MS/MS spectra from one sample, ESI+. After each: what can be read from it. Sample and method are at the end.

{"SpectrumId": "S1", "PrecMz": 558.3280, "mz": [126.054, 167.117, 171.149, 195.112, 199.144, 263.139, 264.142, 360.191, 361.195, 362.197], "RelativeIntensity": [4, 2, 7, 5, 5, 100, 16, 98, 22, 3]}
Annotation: [M+H]+ of C29H43N5O6; probably CC(C)C(N)C(=O)NC(C(=O)N1CCCC1C(=O)N1CCCC1C(=O)NC(Cc1ccccc1)C(=O)O)C(C)C or a near isomer. Likely class: Polypeptides. Estimated probability 0.79. RT 4.1 min.
Possible structures for C29H43N5O6 [M+H]+ (probability): CC(C)C(N)C(=O)NC(C(=O)N1CCCC1C(=O)N1CCCC1C(=O)NC(Cc1ccccc1)C(=O)O)C(C)C 0.79 | something else 0.21
Peak assignments: m/z 126.054 C6H8NO2+ | m/z 171.149 C9H19N2O+ | m/z 195.112 C10H15N2O2+ | m/z 199.144 C10H19N2O2+ | m/z 263.139 C14H19N2O3+ | m/z 360.191 C19H26N3O4+

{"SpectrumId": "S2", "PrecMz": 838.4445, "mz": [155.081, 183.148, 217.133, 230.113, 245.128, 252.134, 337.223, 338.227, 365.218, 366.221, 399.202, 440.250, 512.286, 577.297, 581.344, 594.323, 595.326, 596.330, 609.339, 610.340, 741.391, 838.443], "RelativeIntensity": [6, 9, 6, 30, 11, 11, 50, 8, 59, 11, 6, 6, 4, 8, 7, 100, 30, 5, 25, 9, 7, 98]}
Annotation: [M+H]+ of C41H59N9O10; a weak lead is CCC(C)C(NC(=O)C1CCCN1C(=O)CNC(=O)C1CCCN1C(=O)C(Cc1ccccc1)NC(=O)C1CCCN1)C(=O)N1CCCC1C(=O)NC(CC(N)=O)C(=O)O or something close to it. Likely class: Peptidomimetics. Estimated probability 0.52. RT 4.1 min.
Possible structures for C41H59N9O10 [M+H]+ (probability): CCC(C)C(NC(=O)C1CCCN1C(=O)CNC(=O)C1CCCN1C(=O)C(Cc1ccccc1)NC(=O)C1CCCN1)C(=O)N1CCCC1C(=O)NC(CC(N)=O)C(=O)O 0.52 | CC(C)CC(NC(=O)C1CCCN1C(=O)CNC(=O)C1CCCN1C(=O)C(Cc1ccccc1)NC(=O)C1CCCN1)C(=O)N1CCCC1C(=O)NC(CC(N)=O)C(=O)O (in silico) 0.05 | something else 0.43
Peak assignments: m/z 155.081 C7H11N2O2+ | m/z 183.148 C10H19N2O+ | m/z 217.133 C13H17N2O+ | m/z 252.134 C12H18N3O3+ | m/z 741.391 C36H53N8O9+ loss of C5H7NO | m/z 838.443 C41H60N9O10+ precursor

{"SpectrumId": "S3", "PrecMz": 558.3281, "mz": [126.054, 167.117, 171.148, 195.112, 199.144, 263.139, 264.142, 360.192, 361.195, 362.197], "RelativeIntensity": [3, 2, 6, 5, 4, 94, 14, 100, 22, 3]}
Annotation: [M+H]+ of C29H43N5O6; probably CC(C)C(N)C(=O)NC(C(=O)N1CCCC1C(=O)N1CCCC1C(=O)NC(Cc1ccccc1)C(=O)O)C(C)C or a near isomer. Likely class: Polypeptides. Estimated probability 0.78. RT 4.1 min.
Possible structures for C29H43N5O6 [M+H]+ (probability): CC(C)C(N)C(=O)NC(C(=O)N1CCCC1C(=O)N1CCCC1C(=O)NC(Cc1ccccc1)C(=O)O)C(C)C 0.78 | something else 0.22
Peak assignments: m/z 171.148 C9H19N2O+ | m/z 195.112 C10H15N2O2+ | m/z 199.144 C10H19N2O2+ | m/z 263.139 C14H19N2O3+ | m/z 360.192 C19H26N3O4+

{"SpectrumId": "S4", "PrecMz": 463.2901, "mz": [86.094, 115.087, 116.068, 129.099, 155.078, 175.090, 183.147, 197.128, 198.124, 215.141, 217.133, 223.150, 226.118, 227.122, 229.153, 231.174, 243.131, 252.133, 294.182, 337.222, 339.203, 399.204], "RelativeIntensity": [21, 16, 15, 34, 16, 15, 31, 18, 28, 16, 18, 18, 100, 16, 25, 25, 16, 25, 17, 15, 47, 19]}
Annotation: Fragments with one fitting formula: 115.087 C5H11N2O+. RT 4.1 min.

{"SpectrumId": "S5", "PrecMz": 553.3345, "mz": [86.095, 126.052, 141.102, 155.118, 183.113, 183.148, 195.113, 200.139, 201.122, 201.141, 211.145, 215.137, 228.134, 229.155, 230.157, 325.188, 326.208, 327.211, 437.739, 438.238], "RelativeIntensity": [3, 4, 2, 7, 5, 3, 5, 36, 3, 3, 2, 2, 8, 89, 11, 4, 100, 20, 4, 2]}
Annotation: [M+H]+ of C26H44N6O7; a weak lead is CCC(C)C(NC(=O)C(N)CC(N)=O)C(=O)N1CCCC1C(=O)N1CCCC1C(=O)NC(CC(C)C)C(=O)O or something close to it. Likely class: Polypeptides. Estimated probability 0.52. RT 4.2 min.
Possible structures for C26H44N6O7 [M+H]+ (probability): CCC(C)C(NC(=O)C(N)CC(N)=O)C(=O)N1CCCC1C(=O)N1CCCC1C(=O)NC(CC(C)C)C(=O)O 0.30 | CCC(C)C(NC(=O)C1CCCN1C(=O)C1CCCN1C(=O)C(NC(=O)C(N)CC(N)=O)C(C)CC)C(=O)O (in silico) 0.10 | something else 0.60
Peak assignments: m/z 155.118 C8H15N2O+ | m/z 183.113 C9H15N2O2+ | m/z 195.113 C10H15N2O2+ | m/z 228.134 C10H18N3O3+ | m/z 229.155 C11H21N2O3+

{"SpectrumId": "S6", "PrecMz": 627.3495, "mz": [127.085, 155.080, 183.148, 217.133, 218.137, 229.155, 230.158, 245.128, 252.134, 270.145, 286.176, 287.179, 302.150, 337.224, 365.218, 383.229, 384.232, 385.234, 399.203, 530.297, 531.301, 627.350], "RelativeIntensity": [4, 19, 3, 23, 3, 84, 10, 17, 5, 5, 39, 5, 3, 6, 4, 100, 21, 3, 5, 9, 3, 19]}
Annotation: [M+H]+ of C32H46N6O7; probably Isoleucine, L-prolyl-phenylalanyl-prolylglycyl-prolyl-, CCC(C)C(NC(=O)C1CCCN1C(=O)CNC(=O)C1CCCN1C(=O)C(Cc1ccccc1)NC(=O)C1CCCN1)C(=O)O or a near isomer. Likely class: Polypeptides. Estimated probability 0.71. RT 4.2 min.
Possible structures for C32H46N6O7 [M+H]+ (probability): Isoleucine, L-prolyl-phenylalanyl-prolylglycyl-prolyl-, CCC(C)C(NC(=O)C1CCCN1C(=O)CNC(=O)C1CCCN1C(=O)C(Cc1ccccc1)NC(=O)C1CCCN1)C(=O)O 0.71 | CC(C)CC(NC(=O)C1CCCN1C(=O)CNC(=O)C1CCCN1C(=O)C(Cc1ccccc1)NC(=O)C1CCCN1)C(=O)O (in silico) 0.03 | something else 0.26
Peak assignments: m/z 127.085 C6H11N2O+ | m/z 155.080 C7H11N2O2+ | m/z 217.133 C13H17N2O+ | m/z 229.155 C11H21N2O3+ | m/z 245.128 C14H17N2O2+ | m/z 252.134 C12H18N3O3+ | m/z 399.203 C21H27N4O4+ | m/z 627.350 C32H47N6O7+ precursor

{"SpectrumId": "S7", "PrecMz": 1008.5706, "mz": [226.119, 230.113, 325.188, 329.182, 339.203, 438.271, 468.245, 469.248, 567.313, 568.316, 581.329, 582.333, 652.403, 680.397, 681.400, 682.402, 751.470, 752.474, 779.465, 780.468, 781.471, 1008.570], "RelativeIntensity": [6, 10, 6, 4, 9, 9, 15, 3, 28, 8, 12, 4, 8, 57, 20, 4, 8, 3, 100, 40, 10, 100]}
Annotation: [M+H]+ of C46H77N11O14; a weak lead is CCC(C)C(NC(=O)C(CCC(=O)O)NC(=O)C(CC(C)C)NC(=O)C(CCC(N)=O)NC(=O)C1CCCN1C(=O)C(N)C(C)C)C(=O)NC(C(=O)N1CCCC1C(=O)NC(CC(N)=O)C(=O)O)C(C)C or something close to it. Estimated probability 0.64. RT 4.2 min.
Possible structures for C46H77N11O14 [M+H]+ (probability): CCC(C)C(NC(=O)C(CCC(=O)O)NC(=O)C(CC(C)C)NC(=O)C(CCC(N)=O)NC(=O)C1CCCN1C(=O)C(N)C(C)C)C(=O)NC(C(=O)N1CCCC1C(=O)NC(CC(N)=O)C(=O)O)C(C)C 0.64 | something else 0.36

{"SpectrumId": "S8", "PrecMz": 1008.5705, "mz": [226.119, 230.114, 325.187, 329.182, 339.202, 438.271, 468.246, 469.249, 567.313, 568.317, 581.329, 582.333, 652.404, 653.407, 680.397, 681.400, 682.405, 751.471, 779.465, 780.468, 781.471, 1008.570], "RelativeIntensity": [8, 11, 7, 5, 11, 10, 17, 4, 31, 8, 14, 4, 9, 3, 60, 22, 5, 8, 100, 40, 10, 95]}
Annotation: [M+H]+ of C46H77N11O14; a weak lead is CCC(C)C(NC(=O)C(CCC(=O)O)NC(=O)C(CC(C)C)NC(=O)C(CCC(N)=O)NC(=O)C1CCCN1C(=O)C(N)C(C)C)C(=O)NC(C(=O)N1CCCC1C(=O)NC(CC(N)=O)C(=O)O)C(C)C or something close to it. Estimated probability 0.64. RT 4.2 min.
Possible structures for C46H77N11O14 [M+H]+ (probability): CCC(C)C(NC(=O)C(CCC(=O)O)NC(=O)C(CC(C)C)NC(=O)C(CCC(N)=O)NC(=O)C1CCCN1C(=O)C(N)C(C)C)C(=O)NC(C(=O)N1CCCC1C(=O)NC(CC(N)=O)C(=O)O)C(C)C 0.64 | something else 0.36

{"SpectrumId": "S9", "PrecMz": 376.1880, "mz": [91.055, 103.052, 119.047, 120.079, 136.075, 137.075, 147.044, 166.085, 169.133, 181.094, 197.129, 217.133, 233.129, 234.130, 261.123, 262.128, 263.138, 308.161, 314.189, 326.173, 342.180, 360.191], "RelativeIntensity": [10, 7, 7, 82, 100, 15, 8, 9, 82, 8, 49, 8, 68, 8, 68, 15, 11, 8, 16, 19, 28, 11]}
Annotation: Best ion formula, uncertain: C19H26N3O5+. This spectrum alone may not be enough to confirm it. Estimated probability 0.53. RT 4.2 min.
Possible structures for C19H25N3O5 [M+H]+ (probability): Pro-Tyr-Pro, O=C(NC(Cc1ccc(O)cc1)C(=O)N1CCCC1C(=O)O)C1CCCN1 0.26 | something else 0.74
Peak assignments: m/z 91.055 C7H7+ | m/z 120.079 C8H10N+ | m/z 136.075 C8H10NO+ | m/z 147.044 C9H7O2+ | m/z 166.085 C9H12NO2+ | m/z 169.133 C9H17N2O+ | m/z 197.129 C10H17N2O2+ | m/z 217.133 C13H17N2O+ | m/z 233.129 C18H17+ | m/z 261.123 C14H17N2O3+ | m/z 263.138 C14H19N2O3+ | m/z 308.161 C15H22N3O4+ loss of C4H4O

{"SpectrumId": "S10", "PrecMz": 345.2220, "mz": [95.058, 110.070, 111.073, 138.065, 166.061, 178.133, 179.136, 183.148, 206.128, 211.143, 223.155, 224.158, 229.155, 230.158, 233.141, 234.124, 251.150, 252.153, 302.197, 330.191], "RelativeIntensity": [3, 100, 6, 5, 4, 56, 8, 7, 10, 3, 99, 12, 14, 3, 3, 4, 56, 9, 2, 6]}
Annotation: Reads as magnesium adduct ion (MgC13H34N2O5Na+). Estimated probability 0.51. RT 4.3 min.

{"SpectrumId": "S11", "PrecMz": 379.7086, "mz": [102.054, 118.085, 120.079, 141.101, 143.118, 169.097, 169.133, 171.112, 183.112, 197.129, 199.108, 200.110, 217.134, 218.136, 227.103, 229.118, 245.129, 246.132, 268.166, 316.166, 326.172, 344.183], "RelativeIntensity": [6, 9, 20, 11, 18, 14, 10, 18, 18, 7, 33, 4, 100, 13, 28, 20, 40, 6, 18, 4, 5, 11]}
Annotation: Fragments with one fitting formula: 118.085 C5H12NO2+, 102.054 C4H8NO2+. RT 4.3 min.

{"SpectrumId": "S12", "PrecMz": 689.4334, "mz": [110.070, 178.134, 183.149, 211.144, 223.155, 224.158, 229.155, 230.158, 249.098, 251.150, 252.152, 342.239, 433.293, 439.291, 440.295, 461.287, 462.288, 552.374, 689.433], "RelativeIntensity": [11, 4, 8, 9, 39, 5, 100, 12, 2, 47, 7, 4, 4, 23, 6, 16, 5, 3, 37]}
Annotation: [M+H]+ of C34H56N8O7; a weak lead is CC(C)CC(NC(=O)C1CCCN1C(=O)C(CC(C)C)NC(=O)C1CCCN1C(=O)C(CC(C)C)NC(=O)C(N)Cc1cnc[nH]1)C(=O)O or something close to it. Estimated probability 0.51. RT 4.3 min.
Possible structures for C34H56N8O7 [M+H]+ (probability): CC(C)CC(NC(=O)C1CCCN1C(=O)C(CC(C)C)NC(=O)C1CCCN1C(=O)C(CC(C)C)NC(=O)C(N)Cc1cnc[nH]1)C(=O)O 0.31 | CC(C)CC(N)C(=O)NC(Cc1cnc[nH]1)C(=O)NC(CC(C)C)C(=O)N1CCCC1C(=O)NC(CC(C)C)C(=O)N1CCCC1C(=O)O 0.04 | something else 0.65
Peak assignments: m/z 110.070 C5H8N3+ | m/z 183.149 C10H19N2O+ | m/z 211.144 C11H19N2O2+ | m/z 223.155 C11H19N4O+ | m/z 229.155 C11H21N2O3+ | m/z 251.150 C12H19N4O2+ | m/z 689.433 C34H57N8O7+ precursor

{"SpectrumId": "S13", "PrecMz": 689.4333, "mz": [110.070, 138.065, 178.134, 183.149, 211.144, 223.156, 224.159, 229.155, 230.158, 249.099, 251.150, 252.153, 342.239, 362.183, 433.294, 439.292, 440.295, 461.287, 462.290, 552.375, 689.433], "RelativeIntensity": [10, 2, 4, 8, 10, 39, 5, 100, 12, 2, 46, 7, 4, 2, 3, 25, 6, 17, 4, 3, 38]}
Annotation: [M+H]+ of C34H56N8O7; a weak lead is CC(C)CC(NC(=O)C1CCCN1C(=O)C(CC(C)C)NC(=O)C1CCCN1C(=O)C(CC(C)C)NC(=O)C(N)Cc1cnc[nH]1)C(=O)O or something close to it. Estimated probability 0.51. RT 4.3 min.
Possible structures for C34H56N8O7 [M+H]+ (probability): CC(C)CC(NC(=O)C1CCCN1C(=O)C(CC(C)C)NC(=O)C1CCCN1C(=O)C(CC(C)C)NC(=O)C(N)Cc1cnc[nH]1)C(=O)O 0.31 | CC(C)CC(N)C(=O)NC(Cc1cnc[nH]1)C(=O)NC(CC(C)C)C(=O)N1CCCC1C(=O)NC(CC(C)C)C(=O)N1CCCC1C(=O)O 0.04 | something else 0.65
Peak assignments: m/z 110.070 C5H8N3+ | m/z 178.134 C10H16N3+ | m/z 183.149 C10H19N2O+ | m/z 211.144 C11H19N2O2+ | m/z 229.155 C11H21N2O3+ | m/z 689.433 C34H57N8O7+ precursor

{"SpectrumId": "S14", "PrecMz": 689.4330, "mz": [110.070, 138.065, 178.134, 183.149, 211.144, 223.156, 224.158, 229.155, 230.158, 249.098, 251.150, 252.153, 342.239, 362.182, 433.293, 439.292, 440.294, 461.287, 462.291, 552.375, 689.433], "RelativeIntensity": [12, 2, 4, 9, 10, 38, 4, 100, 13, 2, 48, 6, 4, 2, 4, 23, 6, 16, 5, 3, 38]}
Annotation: [M+H]+ of C34H56N8O7; a weak lead is CC(C)CC(NC(=O)C1CCCN1C(=O)C(CC(C)C)NC(=O)C1CCCN1C(=O)C(CC(C)C)NC(=O)C(N)Cc1cnc[nH]1)C(=O)O or something close to it. Estimated probability 0.51. RT 4.4 min.
Possible structures for C34H56N8O7 [M+H]+ (probability): CC(C)CC(NC(=O)C1CCCN1C(=O)C(CC(C)C)NC(=O)C1CCCN1C(=O)C(CC(C)C)NC(=O)C(N)Cc1cnc[nH]1)C(=O)O 0.31 | CC(C)CC(N)C(=O)NC(Cc1cnc[nH]1)C(=O)NC(CC(C)C)C(=O)N1CCCC1C(=O)NC(CC(C)C)C(=O)N1CCCC1C(=O)O 0.04 | something else 0.65
Peak assignments: m/z 110.070 C5H8N3+ | m/z 183.149 C10H19N2O+ | m/z 211.144 C11H19N2O2+ | m/z 229.155 C11H21N2O3+ | m/z 689.433 C34H57N8O7+ precursor

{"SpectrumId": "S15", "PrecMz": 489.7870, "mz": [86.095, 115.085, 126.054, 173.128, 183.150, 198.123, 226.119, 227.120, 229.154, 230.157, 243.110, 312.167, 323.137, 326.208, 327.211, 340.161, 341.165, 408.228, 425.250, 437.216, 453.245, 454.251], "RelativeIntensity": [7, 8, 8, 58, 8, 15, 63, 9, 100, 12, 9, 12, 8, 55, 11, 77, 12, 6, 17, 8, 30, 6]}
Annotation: Fragments with one fitting formula: 115.085 C5H11N2O+, 86.095 C5H12N+. RT 4.4 min.

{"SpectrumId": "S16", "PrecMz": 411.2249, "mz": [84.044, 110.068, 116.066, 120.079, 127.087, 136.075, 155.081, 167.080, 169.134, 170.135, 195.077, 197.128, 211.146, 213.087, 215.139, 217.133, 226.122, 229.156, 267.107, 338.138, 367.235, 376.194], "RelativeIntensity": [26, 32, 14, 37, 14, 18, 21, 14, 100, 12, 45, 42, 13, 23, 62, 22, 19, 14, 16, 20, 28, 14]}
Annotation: Neutral losses: CO2 to 367.235. Fragments with one fitting formula: 84.044 C4H6NO+. RT 4.5 min.

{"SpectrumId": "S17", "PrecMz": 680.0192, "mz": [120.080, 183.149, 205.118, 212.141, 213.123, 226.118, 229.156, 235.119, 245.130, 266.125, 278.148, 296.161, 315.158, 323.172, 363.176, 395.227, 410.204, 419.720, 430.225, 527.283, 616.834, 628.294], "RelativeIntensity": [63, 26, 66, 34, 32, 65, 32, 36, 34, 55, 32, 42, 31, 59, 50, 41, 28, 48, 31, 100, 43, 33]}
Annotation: Not annotated. RT 4.5 min.

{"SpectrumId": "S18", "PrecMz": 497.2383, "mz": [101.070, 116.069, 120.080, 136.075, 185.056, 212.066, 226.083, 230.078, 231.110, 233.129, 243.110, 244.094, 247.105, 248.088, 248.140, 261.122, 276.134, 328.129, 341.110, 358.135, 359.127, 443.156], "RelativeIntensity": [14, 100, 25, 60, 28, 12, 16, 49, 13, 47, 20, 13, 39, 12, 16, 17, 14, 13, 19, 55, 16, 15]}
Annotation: Fragments with one fitting formula: 116.069 C5H10NO2+, 101.070 C4H9N2O+. RT 4.6 min.

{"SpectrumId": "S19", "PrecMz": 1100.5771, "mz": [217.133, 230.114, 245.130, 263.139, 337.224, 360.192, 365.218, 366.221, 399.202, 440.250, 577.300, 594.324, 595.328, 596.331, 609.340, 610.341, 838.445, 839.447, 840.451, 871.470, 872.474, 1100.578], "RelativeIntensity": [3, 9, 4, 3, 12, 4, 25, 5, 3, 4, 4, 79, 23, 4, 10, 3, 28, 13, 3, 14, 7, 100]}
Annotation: Composition C55H78N11O13+; not identified further. Likely class: Carboxylic acids and derivatives. Estimated probability 0.98. RT 4.6 min.
Peak assignments: m/z 217.133 C13H17N2O+ | m/z 263.139 C14H19N2O3+ | m/z 1100.578 C55H78N11O13+ precursor

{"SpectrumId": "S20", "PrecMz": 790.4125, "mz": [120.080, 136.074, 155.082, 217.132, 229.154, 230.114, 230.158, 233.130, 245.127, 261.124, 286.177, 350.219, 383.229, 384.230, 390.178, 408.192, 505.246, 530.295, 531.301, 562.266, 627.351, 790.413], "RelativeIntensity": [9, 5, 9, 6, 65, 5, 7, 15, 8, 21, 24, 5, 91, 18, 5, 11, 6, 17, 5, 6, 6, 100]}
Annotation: [M+H]+ of C41H55N7O9; probably CCC(C)C(NC(=O)C1CCCN1C(=O)CNC(=O)C1CCCN1C(=O)C(Cc1ccccc1)NC(=O)C1CCCN1C(=O)C(N)Cc1ccc(O)cc1)C(=O)O or a near isomer. Estimated probability 0.71. RT 4.7 min.
Possible structures for C41H55N7O9 [M+H]+ (probability): CCC(C)C(NC(=O)C1CCCN1C(=O)CNC(=O)C1CCCN1C(=O)C(Cc1ccccc1)NC(=O)C1CCCN1C(=O)C(N)Cc1ccc(O)cc1)C(=O)O 0.71 | something else 0.29
Peak assignments: m/z 120.080 C8H10N+ | m/z 155.082 C7H11N2O2+ | m/z 217.132 C13H17N2O+ | m/z 229.154 C11H21N2O3+ | m/z 233.130 C18H17+ | m/z 245.127 C14H17N2O2+ | m/z 261.124 C14H17N2O3+ | m/z 562.266 C30H36N5O6+ | m/z 790.413 C41H56N7O9+ precursor

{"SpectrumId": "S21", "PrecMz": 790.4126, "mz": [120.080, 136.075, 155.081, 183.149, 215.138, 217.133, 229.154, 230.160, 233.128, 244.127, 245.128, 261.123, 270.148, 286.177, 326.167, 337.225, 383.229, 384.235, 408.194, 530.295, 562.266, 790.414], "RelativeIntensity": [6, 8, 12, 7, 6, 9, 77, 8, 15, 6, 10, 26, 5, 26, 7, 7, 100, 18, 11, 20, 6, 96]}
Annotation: [M+H]+ of C41H55N7O9; probably CCC(C)C(NC(=O)C1CCCN1C(=O)CNC(=O)C1CCCN1C(=O)C(Cc1ccccc1)NC(=O)C1CCCN1C(=O)C(N)Cc1ccc(O)cc1)C(=O)O or a near isomer. Estimated probability 0.71. RT 4.8 min.
Possible structures for C41H55N7O9 [M+H]+ (probability): CCC(C)C(NC(=O)C1CCCN1C(=O)CNC(=O)C1CCCN1C(=O)C(Cc1ccccc1)NC(=O)C1CCCN1C(=O)C(N)Cc1ccc(O)cc1)C(=O)O 0.71 | something else 0.29
Peak assignments: m/z 120.080 C8H10N+ | m/z 136.075 C8H10NO+ | m/z 155.081 C7H11N2O2+ | m/z 183.149 C10H19N2O+ | m/z 215.138 C10H19N2O3+ | m/z 217.133 C13H17N2O+ | m/z 229.154 C11H21N2O3+ | m/z 233.128 C13H17N2O2+ | m/z 245.128 C14H17N2O2+ | m/z 261.123 C14H17N2O3+ | m/z 337.225 C22H29N2O+ | m/z 562.266 C30H36N5O6+ | m/z 790.414 C41H56N7O9+ precursor

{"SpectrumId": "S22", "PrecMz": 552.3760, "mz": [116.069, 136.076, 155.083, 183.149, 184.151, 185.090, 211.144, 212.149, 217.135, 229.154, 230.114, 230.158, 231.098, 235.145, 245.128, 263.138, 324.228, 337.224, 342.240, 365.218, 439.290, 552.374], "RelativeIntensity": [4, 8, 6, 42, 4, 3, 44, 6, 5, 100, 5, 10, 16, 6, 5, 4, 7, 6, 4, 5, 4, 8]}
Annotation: Ion C28H50N5O6+, likely [M+H]+ of C28H49N5O6; structure open. Estimated probability 0.90. RT 4.8 min.
Possible structures for C28H49N5O6 [M+H]+ (probability): CC(C)CC(N)C(=O)N1CCCC1C(=O)NC(CC(C)C)C(=O)N1CCCC1C(=O)NC(CC(C)C)C(=O)O 0.11 | CCC(C)C(N)C(=O)N1CCCC1C(=O)NC(C(=O)N1CCCC1C(=O)NC(C(=O)O)C(C)CC)C(C)CC (in silico) 0.04 | something else 0.85
Peak assignments: m/z 136.076 C8H10NO+ | m/z 183.149 C10H19N2O+ | m/z 211.144 C11H19N2O2+ | m/z 229.154 C11H21N2O3+ | m/z 231.098 C9H15N2O5+ | m/z 245.128 C14H17N2O2+ | m/z 263.138 C14H19N2O3+ | m/z 324.228 C17H30N3O3+ | m/z 337.224 C17H29N4O3+ | m/z 365.218 C18H29N4O4+ | m/z 552.374 C28H50N5O6+ precursor

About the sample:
Organism or sample type: Staphylococcus aureus
Acquired on: impact
Study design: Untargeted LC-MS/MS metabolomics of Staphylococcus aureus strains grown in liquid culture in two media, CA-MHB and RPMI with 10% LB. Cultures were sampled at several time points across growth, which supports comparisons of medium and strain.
Sample metadata: strain: D712; method: positive polarity, MS2; medium: CA-MHB; time: 5.25 h
Project: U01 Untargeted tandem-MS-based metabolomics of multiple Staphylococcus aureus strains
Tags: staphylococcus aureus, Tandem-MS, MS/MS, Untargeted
